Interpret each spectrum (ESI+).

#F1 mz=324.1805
{84.081, 1} C5H10N+
{86.096, 2} C5H12N+
{98.060, 1} C5H8NO+
{111.044, 1} C6H7O2+
{116.070, 1} C5H10NO2+
{130.086, 2} C6H12NO2+ loss of C11H14O3
{136.075, 1} C8H10NO+ loss of C9H16O4
{146.081, 3} C6H12NO3+ loss of C11H14O2
{192.138, 2} C12H18NO+ loss of C5H8O4
{207.113, 1}
{244.145, 1}
{260.092, 1}
{278.102, 2}
{278.139, 1} C15H20NO4+ loss of C2H6O
{292.140, 4}
{306.096, 5}
{306.114, 2}
{306.134, 3}
{306.151, 2}
{306.170, 3} C17H24NO4+ loss of H2O
{307.128, 3}
{324.180, 100} precursor
Result: Best ion formula, uncertain: C17H26NO5+. Estimated probability 0.57. Retention time: 418 s.

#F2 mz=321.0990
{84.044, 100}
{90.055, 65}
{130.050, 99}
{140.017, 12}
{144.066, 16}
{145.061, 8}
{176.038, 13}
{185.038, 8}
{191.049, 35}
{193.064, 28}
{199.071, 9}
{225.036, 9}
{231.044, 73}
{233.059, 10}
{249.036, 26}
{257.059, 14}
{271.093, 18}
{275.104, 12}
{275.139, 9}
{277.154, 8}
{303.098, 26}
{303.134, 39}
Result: Small ions: 130.050 C5H8NO3+, 90.055 C3H8NO2+, 84.044 C4H6NO+. Possible markers: 84.044 (glutamate or glutamine fragment). Retention time: 418 s.

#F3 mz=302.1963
{60.056, 2}
{62.060, 3} C2H8NO+
{72.081, 2}
{81.070, 2}
{84.081, 2}
{86.096, 3} C5H12N+
{102.055, 1}
{102.091, 65} C5H12NO+
{116.071, 2}
{123.117, 21} C9H15+ loss of C6H13NO5
{128.107, 2}
{129.102, 1}
{130.086, 2}
{184.170, 2}
{185.165, 2}
{203.082, 2}
{215.118, 2}
{242.139, 1}
{243.113, 2}
{284.126, 2}
{284.149, 2}
{302.196, 100} precursor
Result: Tentatively CC1(C)CC(OC(=O)CCC(=O)O)CC(C)(C)N1CCO (C15H27NO5, [M+H]+). Estimated probability 0.67. Retention time: 418 s.
Ranked candidates for C15H27NO5 [M+H]+: CC1(C)CC(OC(=O)CCC(=O)O)CC(C)(C)N1CCO, p=67%; something else, p=33%

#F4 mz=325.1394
{84.044, 3} C4H6NO+
{85.029, 3} C4H5O2+
{136.076, 6} C8H10NO+ loss of C7H11NO5
{144.066, 3} C6H10NO3+ loss of C9H11NO3
{165.055, 6} C9H9O3+ loss of C6H12N2O3
{182.081, 8} C9H12NO3+ loss of C6H9NO3
{216.851, 3}
{261.124, 4} C14H17N2O3+ loss of CH2O2 + H2O
{262.108, 4} C14H16NO4+ loss of CH5NO2
{263.139, 3} C14H19N2O3+ loss of CH2O3
{275.103, 3} C14H15N2O4+ loss of CH6O2
{279.098, 3} C13H15N2O5+ loss of C2H6O
{279.134, 4} C14H19N2O4+ loss of CH2O2
{280.119, 3} C14H18NO5+ loss of CH3NO
{289.119, 6} C15H17N2O4+ loss of 2 H2O
{290.102, 3} C15H16NO5+ loss of H2O + NH3
{293.112, 3}
{307.093, 6}
{307.128, 24}
{307.166, 3}
{308.112, 7}
{325.140, 100} precursor
Result: Ion C15H21N2O6+, likely [M+H]+ of C15H20N2O6; structure open. Estimated probability 0.92. Retention time: 419 s.

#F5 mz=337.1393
{84.045, 5} C4H6NO+
{85.028, 3} C4H5O2+
{111.044, 2} C6H7O2+
{127.039, 2} C6H7O3+
{130.050, 3} C5H8NO3+
{144.066, 4} C6H10NO3+ loss of C10H11NO3
{155.034, 8} C7H7O4+ loss of C9H14N2O2
{162.112, 2} C7H16NO3+ loss of C9H5NO3
{173.044, 2} C7H9O5+ loss of C9H12N2O
{275.138, 3}
{277.118, 2}
{287.102, 2}
{291.097, 2} C14H15N2O5+ loss of C2H6O
{291.134, 4} C15H19N2O4+ loss of CH2O2
{293.149, 3} C15H21N2O4+ loss of CO2
{301.119, 5} C16H17N2O4+ loss of 2 H2O
{305.114, 5} C15H17N2O5+ loss of CH4O
{319.092, 4}
{319.130, 19} C16H19N2O5+ loss of H2O
{319.164, 6}
{320.112, 2}
{337.139, 100} precursor
Result: Ion C16H21N2O6+, likely [M+H]+ of C16H20N2O6; structure open. Estimated probability 0.86. Retention time: 419 s.

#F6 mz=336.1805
{70.065, 2} C4H8N+
{116.071, 2} C5H10NO2+
{124.076, 1} C7H10NO+
{128.071, 2} C6H10NO2+
{144.066, 4} C6H10NO3+ loss of C12H16O2
{144.102, 2} C7H14NO2+ loss of C11H12O3
{156.066, 2} C7H10NO3+ loss of C11H16O2
{160.097, 2} C7H14NO3+ loss of C11H12O2
{162.113, 23} C7H16NO3+ loss of C11H10O2
{188.092, 2} C8H14NO4+ loss of C10H12O
{286.129, 2}
{290.102, 2}
{290.139, 1} C16H20NO4+ loss of C2H6O
{292.167, 1}
{304.139, 3}
{318.098, 3}
{318.114, 2}
{318.135, 3}
{318.150, 2}
{318.171, 3} C18H24NO4+ loss of H2O
{319.130, 3}
{336.180, 100} precursor
Result: Ion C18H26NO5+, likely [M+H]+ of C18H25NO5; structure open. Estimated probability 0.76. Retention time: 420 s.

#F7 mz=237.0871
{74.024, 8} C2H4NO2+ loss of C9H9NO2
{84.081, 5} C5H10N+ loss of C6H3NO4
{86.097, 9}
{115.076, 7}
{120.081, 17} C8H10N+ loss of C3H3NO4
{129.102, 6}
{146.060, 58} C9H8NO+ loss of C2H5NO3
{159.066, 5} C7H11O4+ loss of C4H2N2
{164.071, 83} C9H10NO2+ loss of C2H3NO2
{166.087, 5} C9H12NO2+ loss of C2HNO2
{175.124, 5}
{177.102, 5}
{191.081, 7} C10H11N2O2+ loss of CH2O2
{191.118, 6}
{193.097, 5} C10H13N2O2+ loss of CO2
{205.061, 6} C10H9N2O3+ loss of CH4O
{205.098, 5}
{219.076, 23} C11H11N2O3+ loss of H2O
{219.113, 32}
{219.149, 6}
{220.097, 10}
{237.087, 100} precursor
Result: Ion C11H13N2O4+, likely [M+H]+ of C11H12N2O4; structure open. Estimated probability 0.78. Retention time: 420 s.

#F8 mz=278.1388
{83.049, 1} C5H7O+ loss of C10H13NO3
{111.044, 2} C6H7O2+ loss of C9H13NO2
{126.055, 1} C6H8NO2+ loss of C9H12O2
{128.071, 2} C6H10NO2+ loss of C9H10O2
{129.054, 1} C6H9O3+ loss of C9H11NO
{136.062, 2} C4H10NO4+ loss of C11H10
{210.112, 1} C11H16NO3+ loss of C4H4O
{218.117, 1} C13H16NO2+ loss of C2H4O2
{228.123, 3} C11H18NO4+ loss of C4H2
{232.097, 2} C13H14NO3+ loss of C2H6O
{232.116, 5}
{232.132, 2}
{234.112, 1} C13H16NO3+ loss of C2H4O
{234.149, 2} C14H20NO2+ loss of CO2
{246.097, 2}
{246.134, 4}
{250.106, 1}
{260.091, 5}
{260.110, 5}
{260.127, 4}
{261.123, 2}
{278.138, 100} precursor
Result: Best ion formula, uncertain: C15H20NO4+. Estimated probability 0.90. Retention time: 421 s.

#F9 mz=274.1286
{56.050, 6} C3H6N+
{74.060, 6} C3H8NO+
{84.045, 9} C4H6NO+ loss of C8H14O5
{86.097, 13} C5H12N+ loss of C7H8O6
{88.076, 27} C4H10NO+ loss of C8H10O5
{90.055, 6} C3H8NO2+ loss of C9H12O4
{129.102, 5}
{139.039, 8} C7H7O3+ loss of C5H13NO3
{143.118, 4}
{144.066, 10} C6H10NO3+ loss of C6H10O3
{152.071, 4} C8H10NO2+ loss of C4H10O4
{161.092, 16}
{167.034, 9}
{182.081, 5} C9H12NO3+ loss of C3H8O3
{183.065, 7} C9H11O4+ loss of C3H9NO2
{200.092, 8} C9H14NO4+ loss of C3H6O2
{224.092, 7} C11H14NO4+ loss of CH6O2
{228.123, 14} C11H18NO4+ loss of CH2O2
{238.108, 6} C12H16NO4+ loss of 2 H2O
{242.103, 4} C11H16NO5+ loss of CH4O
{256.119, 22} C12H18NO5+ loss of H2O
{274.128, 100} precursor
Result: Ion C12H20NO6+, likely [M+H]+ of C12H19NO6; structure open. Estimated probability 0.71. Retention time: 421 s.

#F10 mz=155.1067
{57.034, 8} C3H5O+ loss of C6H10O
{67.054, 36} C5H7+ loss of C4H8O2
{69.070, 9} C5H9+ loss of C4H6O2
{71.049, 12} C4H7O+ loss of C5H8O
{81.070, 38} C6H9+ loss of C3H6O2
{85.065, 9} C5H9O+ loss of C4H6O
{93.070, 18} C7H9+ loss of C2H6O2
{95.013, 47}
{95.049, 25} C6H7O+ loss of C3H8O
{95.086, 67} C7H11+ loss of C2H4O2
{97.065, 13} C6H9O+ loss of C3H6O
{99.044, 20} C5H7O2+ loss of C4H8
{109.065, 22} C7H9O+ loss of C2H6O
{109.101, 100} C8H13+ loss of CH2O2
{119.086, 16} C9H11+ loss of 2 H2O
{123.008, 15}
{127.039, 10}
{127.076, 10} C7H11O2+ loss of C2H4
{137.060, 11}
{137.096, 40} C9H13O+ loss of H2O
{137.133, 16}
{155.107, 33} precursor
Result: Ion C9H15O2+, likely [M+H]+ of C9H14O2; structure open. Estimated probability 0.83. Retention time: 421 s.

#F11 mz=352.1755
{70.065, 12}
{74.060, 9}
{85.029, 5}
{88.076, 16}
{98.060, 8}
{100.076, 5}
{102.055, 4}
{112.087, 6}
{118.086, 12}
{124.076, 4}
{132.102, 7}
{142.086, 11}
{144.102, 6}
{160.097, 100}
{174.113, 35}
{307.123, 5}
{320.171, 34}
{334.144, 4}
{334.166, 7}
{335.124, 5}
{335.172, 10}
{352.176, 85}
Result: Small ions: 174.113 C8H16NO3+, 160.097 C7H14NO3+, 144.102 C7H14NO2+, 142.086 C7H12NO2+, 132.102 C6H14NO2+, 118.086 C5H12NO2+, 112.087 C5H10N3+, 98.060 C5H8NO+, 88.076 C4H10NO+, 74.060 C3H8NO+, 70.065 C4H8N+. Retention time: 421 s.

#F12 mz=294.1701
{84.081, 1} C5H10N+
{86.096, 1} C5H12N+
{88.076, 1} C4H10NO+
{111.044, 1} C6H7O2+ loss of C10H17NO2
{120.081, 1} C8H10N+ loss of C8H14O4
{126.055, 1} C6H8NO2+ loss of C10H16O2
{156.102, 2} C8H14NO2+ loss of C8H10O2
{158.081, 2} C7H12NO3+ loss of C9H12O
{204.102, 1} C12H14NO2+ loss of C4H10O2
{230.082, 2}
{232.096, 1}
{244.119, 1}
{248.091, 1}
{262.106, 1}
{262.130, 4}
{276.087, 4}
{276.105, 2}
{276.123, 5}
{276.136, 1} C16H20O4+•
{276.160, 2} C16H22NO3+ loss of H2O
{277.118, 3}
{294.170, 100} precursor
Result: Best ion formula, uncertain: C16H24NO4+. This ion alone may not settle the call. Estimated probability 0.81. Retention time: 422 s.

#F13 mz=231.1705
{57.070, 2}
{69.070, 4} C5H9+ loss of C6H14N2O3
{70.065, 2}
{72.081, 25} C4H10N+ loss of C7H13NO3
{83.049, 3}
{84.081, 4} C5H10N+ loss of C6H13NO3
{86.096, 100} C5H12N+ loss of C6H11NO3
{101.023, 6} C4H5O3+ loss of C7H18N2
{111.044, 4} C6H7O2+ loss of C5H16N2O
{118.086, 4}
{128.071, 3}
{129.103, 3}
{130.086, 3}
{132.102, 3}
{139.039, 4}
{144.081, 2}
{153.055, 3}
{154.123, 3}
{185.165, 6} C10H21N2O+ loss of CH2O2
{203.083, 3}
{213.103, 5}
{231.172, 26} precursor
Result: [M+H]+ of C11H22N2O3; a weak lead is H-Ile-Val-OH, CCC(C)C(N)C(=O)NC(C(=O)O)C(C)C or something close to it. Estimated probability 0.54. Retention time: 422 s.
Ranked candidates for C11H22N2O3 [M+H]+: H-Ile-Val-OH, CCC(C)C(N)C(=O)NC(C(=O)O)C(C)C, p=49%; Leucylvaline, CC(C)CC(N)C(=O)NC(C(=O)O)C(C)C, p=6%; something else, p=45%

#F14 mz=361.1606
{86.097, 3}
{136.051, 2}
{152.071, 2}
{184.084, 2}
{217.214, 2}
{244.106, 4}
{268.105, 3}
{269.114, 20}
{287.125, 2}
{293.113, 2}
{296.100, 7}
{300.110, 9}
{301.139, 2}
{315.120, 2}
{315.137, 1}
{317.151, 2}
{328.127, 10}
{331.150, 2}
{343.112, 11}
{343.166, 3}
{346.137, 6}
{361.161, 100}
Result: Losses from the precursor: C2H6O to 315.120. Small ions: 152.071 C8H10NO2+, 86.097 C5H12N+. Retention time: 422 s.

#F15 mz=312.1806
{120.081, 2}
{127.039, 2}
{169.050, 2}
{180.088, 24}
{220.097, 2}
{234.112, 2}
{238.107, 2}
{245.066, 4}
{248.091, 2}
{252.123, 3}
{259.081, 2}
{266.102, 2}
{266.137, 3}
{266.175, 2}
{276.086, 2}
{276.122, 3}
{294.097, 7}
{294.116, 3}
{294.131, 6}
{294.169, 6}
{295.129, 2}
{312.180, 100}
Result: Best ion formula, uncertain: C16H26NO5+. Retention time: 423 s.

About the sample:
Source given for the study: environmental samples
This injection: extract: PPL solid-phase extraction; method: laboratory 24; material: algae extract 15% in marine DOM
Project: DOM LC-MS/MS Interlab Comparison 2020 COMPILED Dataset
